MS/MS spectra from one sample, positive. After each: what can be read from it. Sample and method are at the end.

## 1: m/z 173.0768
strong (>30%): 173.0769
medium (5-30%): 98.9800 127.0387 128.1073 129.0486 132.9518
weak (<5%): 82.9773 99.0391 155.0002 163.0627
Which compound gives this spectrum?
Tentative composition C6H14NaO4+. This ion alone may not settle the call. Eluted at 0.5 min.

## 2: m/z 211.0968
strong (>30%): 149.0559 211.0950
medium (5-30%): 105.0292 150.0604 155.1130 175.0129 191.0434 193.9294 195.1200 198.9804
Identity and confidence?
Tentative composition C11H15O4+. Much of the strong signal is not assigned to this ion. Eluted at 1.0 min.

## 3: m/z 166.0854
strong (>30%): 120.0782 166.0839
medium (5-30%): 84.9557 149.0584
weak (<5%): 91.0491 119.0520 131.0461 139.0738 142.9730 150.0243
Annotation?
Tentative composition C9H12NO2+. A better scan would help confirm this. Eluted at 0.6 min.

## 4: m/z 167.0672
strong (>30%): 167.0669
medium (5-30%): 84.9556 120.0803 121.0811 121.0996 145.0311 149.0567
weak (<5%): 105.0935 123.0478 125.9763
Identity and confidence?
Losses from the precursor: H2O to 149.0567. No confident formula. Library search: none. Eluted at 0.7 min.

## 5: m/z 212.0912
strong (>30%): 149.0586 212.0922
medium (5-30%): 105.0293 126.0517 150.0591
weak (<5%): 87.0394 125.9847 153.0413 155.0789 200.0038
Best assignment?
Tentative composition C10H14NO4+. Estimated probability 0.60. Eluted at 0.5 min.
Ranked candidates for C10H10O4 [M+NH4]+: 0.15 2-formyloxyethyl benzoate, O=COCCOC(=O)c1ccccc1 (in silico); 0.85 not listed
Peak assignments: 149.0586 C9H9O2+ loss of CH5NO2; 212.0922 precursor

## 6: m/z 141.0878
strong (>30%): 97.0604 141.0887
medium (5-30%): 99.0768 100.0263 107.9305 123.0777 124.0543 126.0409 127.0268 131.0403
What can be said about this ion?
Tentative composition C6H14NaO2+. A better scan would help confirm this. Estimated probability 0.76. Eluted at 1.1 min.
Ranked candidates for C6H14O2 [M+Na]+: 0.15 2-Butoxyethanol, CCCCOCCO; 0.85 not listed
Peak assignments: 97.0604 C4H10NaO+ loss of C2H4O; 123.0777 C6H12NaO+ loss of H2O; 141.0887 precursor

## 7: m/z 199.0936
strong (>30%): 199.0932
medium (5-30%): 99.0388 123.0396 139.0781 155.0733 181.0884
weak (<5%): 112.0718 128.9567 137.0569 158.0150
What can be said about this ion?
Tentative composition C8H16NaO4+. This ion alone may not settle the call. Eluted at 1.1 min.

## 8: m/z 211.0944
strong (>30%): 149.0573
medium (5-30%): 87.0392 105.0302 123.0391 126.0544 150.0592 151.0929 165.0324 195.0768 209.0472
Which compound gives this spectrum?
The ion is C11H15O4+. A better scan would help confirm this. Much of the strong signal is not assigned to this ion. Eluted at 0.5 min.

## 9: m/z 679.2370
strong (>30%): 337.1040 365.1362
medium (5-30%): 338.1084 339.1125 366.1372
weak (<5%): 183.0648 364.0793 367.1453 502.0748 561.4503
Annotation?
Tentative composition C35H35N8O5S+. A better scan would help confirm this. Estimated probability 0.54. Eluted at 1.2 min.
Ranked candidates for C35H34N8O5S [M+H]+: 0.13 [C-]#[N+]C(=Cc1cc2c(s1)-c1ccc(N(C)CCOC(=O)NCc3ccc(COc4nc(N)nc5nc[nH]c45)cc3)cc1C2(C)C)C(=O)OC; 0.06 COC(=O)C(C#N)=Cc1cc2c(s1)-c1ccc(N(C)CCOC(=O)NCc3ccc(COc4nc(N)nc5nc[nH]c45)cc3)cc1C2(C)C; 0.81 not listed
Peak assignments: 502.0748 C30H16NO5S+

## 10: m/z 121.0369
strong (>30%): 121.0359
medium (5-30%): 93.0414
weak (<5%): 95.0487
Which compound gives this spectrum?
The ion is C4H6N2NaO+. This ion alone may not settle the call. Estimated probability 0.91. Eluted at 0.4 min.
Peak assignments: 93.0414 C3H6N2Na+ loss of CO; 121.0359 precursor

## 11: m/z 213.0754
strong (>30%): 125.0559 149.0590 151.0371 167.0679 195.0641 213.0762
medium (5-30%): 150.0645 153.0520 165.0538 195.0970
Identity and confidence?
The ion is C10H13O5+. Eluted at 1.2 min.

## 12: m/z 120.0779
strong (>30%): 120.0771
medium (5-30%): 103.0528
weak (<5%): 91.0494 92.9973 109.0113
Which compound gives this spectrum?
Tentative composition C3H10N3O2+. A better scan would help confirm this. Eluted at 0.6 min.

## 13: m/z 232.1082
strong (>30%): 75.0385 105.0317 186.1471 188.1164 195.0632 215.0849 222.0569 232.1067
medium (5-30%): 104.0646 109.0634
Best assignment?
Tentative composition C12H14N3O2+. Eluted at 0.9 min.

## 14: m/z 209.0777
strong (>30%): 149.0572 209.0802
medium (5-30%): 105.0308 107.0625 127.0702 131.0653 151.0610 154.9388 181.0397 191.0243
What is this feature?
Losses from the precursor: C2H4O2 to 149.0572. No confident formula. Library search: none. Eluted at 1.1 min.

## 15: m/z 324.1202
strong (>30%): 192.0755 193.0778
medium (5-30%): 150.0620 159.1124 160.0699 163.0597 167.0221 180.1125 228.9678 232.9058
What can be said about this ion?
Losses from the precursor: C5H8O4 to 192.0755. No confident formula. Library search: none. Eluted at 0.6 min.

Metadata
Source: Homo sapiens
MS platform: maXis
Material: skin
Clinical group: healthy
Title: DrugMetabolism
